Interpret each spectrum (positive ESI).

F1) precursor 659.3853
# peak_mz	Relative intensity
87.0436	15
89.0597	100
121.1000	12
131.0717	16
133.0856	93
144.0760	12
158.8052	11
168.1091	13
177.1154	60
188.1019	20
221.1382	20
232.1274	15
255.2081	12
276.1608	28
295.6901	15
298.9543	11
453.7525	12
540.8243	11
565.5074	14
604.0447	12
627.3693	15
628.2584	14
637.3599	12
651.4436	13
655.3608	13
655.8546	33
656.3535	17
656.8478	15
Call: Best ion formula, uncertain: C32H51N8O7+. This spectrum alone may not be enough to confirm it. tR 3.7 min.
Possible structures for C32H50N8O7 [M+H]+ (probability): CC(C)CC(NC(=O)C(Cc1cnc[nH]1)NC(=O)C(N)C(C)C)C(=O)N1CCCC1C(=O)N1CCCC1C(=O)N1CCCC1C(=O)O 18% | CCC(C)C(NC(=O)C(Cc1cnc[nH]1)NC(=O)C(N)C(C)C)C(=O)N1CCCC1C(=O)N1CCCC1C(=O)N1CCCC1C(=O)O (in silico) 3% | none of these 79%
Assigned peaks: m/z 87.0436 C4H7O2+ | m/z 121.1000 C9H13+ | m/z 144.0760 C5H10N3O2+ | m/z 177.1154 C11H15NO+• | m/z 188.1019 C7H14N3O3+ | m/z 276.1608 C19H20N2+•

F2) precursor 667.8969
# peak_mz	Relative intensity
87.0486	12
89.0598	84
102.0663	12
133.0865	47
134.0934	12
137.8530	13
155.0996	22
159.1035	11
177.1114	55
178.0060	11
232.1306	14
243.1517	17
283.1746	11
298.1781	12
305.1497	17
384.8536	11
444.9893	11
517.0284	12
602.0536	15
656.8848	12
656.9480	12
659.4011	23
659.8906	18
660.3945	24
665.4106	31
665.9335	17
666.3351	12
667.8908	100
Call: By mass alone: 133.0865 C6H13O3+, 89.0598 C4H9O2+. Possible markers: 133.0865 (polyethylene glycol unit), 89.0598 (polyethylene glycol unit). Formula: undetermined. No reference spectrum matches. tR 3.7 min.

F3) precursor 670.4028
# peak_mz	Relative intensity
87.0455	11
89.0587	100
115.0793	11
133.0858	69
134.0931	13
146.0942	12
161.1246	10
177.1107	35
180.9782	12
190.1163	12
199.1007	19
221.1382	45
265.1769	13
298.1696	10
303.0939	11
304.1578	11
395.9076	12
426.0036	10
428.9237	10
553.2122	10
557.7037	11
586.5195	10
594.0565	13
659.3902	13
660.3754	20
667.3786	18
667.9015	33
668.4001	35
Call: Best ion formula, uncertain: C31H60NO14+. This scan alone may not settle the call. tR 3.7 min.
Assigned peaks: m/z 89.0587 C4H9O2+ | m/z 133.0858 C6H13O3+ | m/z 177.1107 C8H17O4+ | m/z 221.1382 C10H21O5+ | m/z 298.1696 C23H22+• | m/z 303.0939 C12H17NO8+•

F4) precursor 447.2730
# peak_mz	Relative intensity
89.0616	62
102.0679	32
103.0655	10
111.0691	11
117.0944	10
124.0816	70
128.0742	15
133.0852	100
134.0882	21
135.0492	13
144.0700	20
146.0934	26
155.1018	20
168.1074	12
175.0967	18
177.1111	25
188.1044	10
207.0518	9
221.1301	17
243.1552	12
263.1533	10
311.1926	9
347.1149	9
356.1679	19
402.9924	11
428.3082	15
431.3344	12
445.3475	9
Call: Best ion formula, uncertain: C26H39O6+. This scan alone may not settle the call. Some main peaks are unassigned, so the spectrum may be mixed. tR 3.7 min.

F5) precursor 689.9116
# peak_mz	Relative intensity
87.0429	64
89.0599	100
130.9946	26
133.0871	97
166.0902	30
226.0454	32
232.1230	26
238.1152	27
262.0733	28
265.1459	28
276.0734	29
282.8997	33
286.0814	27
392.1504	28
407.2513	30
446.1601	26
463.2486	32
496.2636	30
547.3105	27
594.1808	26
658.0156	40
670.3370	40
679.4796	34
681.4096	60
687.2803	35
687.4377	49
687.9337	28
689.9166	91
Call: By mass alone: 89.0599 C4H9O2+, 87.0429 C4H7O2+. Possible markers: 89.0599 (polyethylene glycol unit). Formula: undetermined. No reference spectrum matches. tR 3.7 min.

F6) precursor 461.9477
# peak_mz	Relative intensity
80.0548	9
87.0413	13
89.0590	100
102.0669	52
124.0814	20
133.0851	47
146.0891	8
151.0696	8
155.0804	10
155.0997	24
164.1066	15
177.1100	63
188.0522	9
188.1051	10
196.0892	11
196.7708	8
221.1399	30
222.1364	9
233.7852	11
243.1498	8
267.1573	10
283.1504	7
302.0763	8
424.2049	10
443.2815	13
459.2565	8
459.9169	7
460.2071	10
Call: By mass alone: 89.0590 C4H9O2+. Possible markers: 89.0590 (polyethylene glycol unit). Formula: undetermined. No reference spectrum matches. tR 3.7 min.

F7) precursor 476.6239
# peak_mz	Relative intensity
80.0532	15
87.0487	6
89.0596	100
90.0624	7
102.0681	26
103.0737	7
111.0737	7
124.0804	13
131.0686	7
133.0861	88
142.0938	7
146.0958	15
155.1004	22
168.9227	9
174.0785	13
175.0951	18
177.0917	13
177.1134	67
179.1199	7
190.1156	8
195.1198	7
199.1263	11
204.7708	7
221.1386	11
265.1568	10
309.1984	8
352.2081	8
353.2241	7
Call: By mass alone: 146.0958 C10H12N+, 133.0861 C6H13O3+, 89.0596 C4H9O2+. Possible markers: 133.0861 (polyethylene glycol unit), 89.0596 (polyethylene glycol unit). Formula: undetermined. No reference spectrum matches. tR 3.8 min.

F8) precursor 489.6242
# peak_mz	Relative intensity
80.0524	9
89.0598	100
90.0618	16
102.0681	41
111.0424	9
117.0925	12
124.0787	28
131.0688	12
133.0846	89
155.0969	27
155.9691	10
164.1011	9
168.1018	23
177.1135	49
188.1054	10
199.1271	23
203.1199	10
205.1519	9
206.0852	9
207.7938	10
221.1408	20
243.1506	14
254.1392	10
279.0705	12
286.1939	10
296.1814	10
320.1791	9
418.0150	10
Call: By mass alone: 89.0598 C4H9O2+. Possible markers: 89.0598 (polyethylene glycol unit). Formula: undetermined. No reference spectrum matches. tR 3.8 min.

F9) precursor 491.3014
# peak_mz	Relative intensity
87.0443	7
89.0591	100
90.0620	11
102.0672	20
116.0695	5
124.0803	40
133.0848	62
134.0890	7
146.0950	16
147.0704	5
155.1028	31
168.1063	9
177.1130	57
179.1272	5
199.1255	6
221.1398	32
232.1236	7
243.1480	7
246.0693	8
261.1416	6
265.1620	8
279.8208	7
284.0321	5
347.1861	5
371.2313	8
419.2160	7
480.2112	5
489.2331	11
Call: Best ion formula, uncertain: C28H43O7+. This ion alone may not settle the call. tR 3.8 min.

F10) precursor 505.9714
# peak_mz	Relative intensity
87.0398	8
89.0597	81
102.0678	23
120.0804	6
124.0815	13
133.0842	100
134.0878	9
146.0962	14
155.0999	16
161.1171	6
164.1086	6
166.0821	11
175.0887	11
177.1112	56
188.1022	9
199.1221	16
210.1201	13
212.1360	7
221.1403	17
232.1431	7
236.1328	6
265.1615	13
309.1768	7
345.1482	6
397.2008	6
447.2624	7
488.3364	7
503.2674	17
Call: By mass alone: 146.0962 C10H12N+, 120.0804 C8H10N+, 89.0597 C4H9O2+. Possible markers: 89.0597 (polyethylene glycol unit). Formula: undetermined. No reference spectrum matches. tR 3.8 min.

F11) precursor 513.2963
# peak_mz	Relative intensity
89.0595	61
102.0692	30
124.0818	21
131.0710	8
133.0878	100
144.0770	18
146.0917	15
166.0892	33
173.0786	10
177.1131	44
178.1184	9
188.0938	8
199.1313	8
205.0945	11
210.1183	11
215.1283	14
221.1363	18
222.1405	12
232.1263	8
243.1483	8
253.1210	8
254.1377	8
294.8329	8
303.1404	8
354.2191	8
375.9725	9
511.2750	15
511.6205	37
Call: By mass alone: 146.0917 C5H12N3O2+, 131.0710 C6H11O3+, 89.0595 C4H9O2+. Possible markers: 89.0595 (polyethylene glycol unit). Formula: undetermined. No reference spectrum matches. tR 3.8 min.

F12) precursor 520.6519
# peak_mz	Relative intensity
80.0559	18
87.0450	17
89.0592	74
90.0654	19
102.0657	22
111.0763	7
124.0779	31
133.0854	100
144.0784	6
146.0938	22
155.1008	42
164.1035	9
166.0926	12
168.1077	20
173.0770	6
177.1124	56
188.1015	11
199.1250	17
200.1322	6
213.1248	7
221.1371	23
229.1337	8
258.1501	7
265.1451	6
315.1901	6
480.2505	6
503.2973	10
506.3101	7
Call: By mass alone: 102.0657 C3H8N3O+, 89.0592 C4H9O2+. Possible markers: 89.0592 (polyethylene glycol unit). Formula: undetermined. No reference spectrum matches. tR 3.8 min.

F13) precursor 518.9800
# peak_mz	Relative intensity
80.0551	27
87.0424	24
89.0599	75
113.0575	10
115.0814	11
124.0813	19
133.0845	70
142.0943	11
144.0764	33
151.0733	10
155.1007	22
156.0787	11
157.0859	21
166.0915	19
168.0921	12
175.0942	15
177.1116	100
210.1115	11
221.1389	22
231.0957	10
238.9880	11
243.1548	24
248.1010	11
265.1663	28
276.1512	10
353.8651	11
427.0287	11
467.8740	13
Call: By mass alone: 157.0859 C8H13O3+, 89.0599 C4H9O2+. Possible markers: 89.0599 (polyethylene glycol unit). Formula: undetermined. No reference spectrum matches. tR 3.8 min.

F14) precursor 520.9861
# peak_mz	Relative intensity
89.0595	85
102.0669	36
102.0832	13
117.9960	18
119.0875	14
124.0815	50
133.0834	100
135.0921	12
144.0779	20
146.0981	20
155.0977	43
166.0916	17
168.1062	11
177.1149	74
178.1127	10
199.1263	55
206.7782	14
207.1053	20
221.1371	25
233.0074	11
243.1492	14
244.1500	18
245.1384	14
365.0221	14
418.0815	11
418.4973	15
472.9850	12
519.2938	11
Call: By mass alone: 89.0595 C4H9O2+. Possible markers: 89.0595 (polyethylene glycol unit). Formula: undetermined. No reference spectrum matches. tR 3.8 min.

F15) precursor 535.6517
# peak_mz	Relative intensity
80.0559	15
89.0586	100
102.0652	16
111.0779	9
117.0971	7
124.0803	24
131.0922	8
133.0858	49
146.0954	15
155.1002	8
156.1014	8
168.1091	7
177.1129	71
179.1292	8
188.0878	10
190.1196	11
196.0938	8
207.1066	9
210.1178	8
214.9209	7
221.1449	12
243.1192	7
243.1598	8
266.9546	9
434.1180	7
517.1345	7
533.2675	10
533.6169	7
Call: By mass alone: 146.0954 C10H12N+, 102.0652 C3H8N3O+, 89.0586 C4H9O2+. Possible markers: 89.0586 (polyethylene glycol unit). Formula: undetermined. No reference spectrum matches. tR 3.9 min.

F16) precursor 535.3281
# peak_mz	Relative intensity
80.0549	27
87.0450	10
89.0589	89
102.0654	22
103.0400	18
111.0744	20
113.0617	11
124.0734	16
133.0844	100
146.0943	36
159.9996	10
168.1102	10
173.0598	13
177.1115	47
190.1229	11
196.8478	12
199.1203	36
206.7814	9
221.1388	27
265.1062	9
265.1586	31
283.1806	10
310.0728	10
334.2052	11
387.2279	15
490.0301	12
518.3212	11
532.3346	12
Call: By mass alone: 102.0654 C3H8N3O+, 89.0589 C4H9O2+. Possible markers: 89.0589 (polyethylene glycol unit). Formula: undetermined. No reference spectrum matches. tR 3.9 min.

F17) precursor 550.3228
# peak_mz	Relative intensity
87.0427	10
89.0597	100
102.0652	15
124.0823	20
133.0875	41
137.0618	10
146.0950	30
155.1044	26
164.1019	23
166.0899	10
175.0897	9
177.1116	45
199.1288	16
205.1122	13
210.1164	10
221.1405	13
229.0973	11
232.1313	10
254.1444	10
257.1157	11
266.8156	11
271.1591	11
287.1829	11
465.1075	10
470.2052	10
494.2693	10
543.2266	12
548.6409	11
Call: Best ion formula, uncertain: C26H48NO11+. This spectrum alone may not be enough to confirm it. tR 3.9 min.
Assigned peaks: m/z 89.0597 C4H9O2+ | m/z 177.1116 C8H17O4+ | m/z 221.1405 C13H19NO2+• | m/z 232.1313 C14H18NO2+ | m/z 257.1157 C16H17O3+ | m/z 287.1829 C15H27O5+

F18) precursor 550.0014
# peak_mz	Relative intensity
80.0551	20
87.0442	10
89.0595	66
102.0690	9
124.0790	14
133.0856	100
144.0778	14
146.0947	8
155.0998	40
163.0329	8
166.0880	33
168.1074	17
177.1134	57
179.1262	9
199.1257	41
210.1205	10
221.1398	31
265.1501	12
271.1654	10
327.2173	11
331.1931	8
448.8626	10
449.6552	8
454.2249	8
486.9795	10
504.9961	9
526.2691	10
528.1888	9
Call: By mass alone: 89.0595 C4H9O2+, 87.0442 C4H7O2+. Possible markers: 89.0595 (polyethylene glycol unit). Formula: undetermined. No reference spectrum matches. tR 3.9 min.

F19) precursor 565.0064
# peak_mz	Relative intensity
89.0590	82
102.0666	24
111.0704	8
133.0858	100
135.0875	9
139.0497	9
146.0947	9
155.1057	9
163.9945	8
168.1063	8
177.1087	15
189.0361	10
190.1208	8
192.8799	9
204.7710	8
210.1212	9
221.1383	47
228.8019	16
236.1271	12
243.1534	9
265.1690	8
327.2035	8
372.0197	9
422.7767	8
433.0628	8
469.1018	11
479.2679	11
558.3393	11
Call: By mass alone: 139.0497 C6H7N2O2+, 89.0590 C4H9O2+. Possible markers: 89.0590 (polyethylene glycol unit). Formula: undetermined. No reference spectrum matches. tR 3.9 min.

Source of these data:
Species: Homo sapiens
Mass spectrometer: maXis impact HD
Method: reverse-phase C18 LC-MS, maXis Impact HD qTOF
Extract: 90% ethanol-water
Material: stool (fecal swab)
Data set: American Gut Phase 1 - Metabolomics
Tags: human, stool, fecal, metabolome
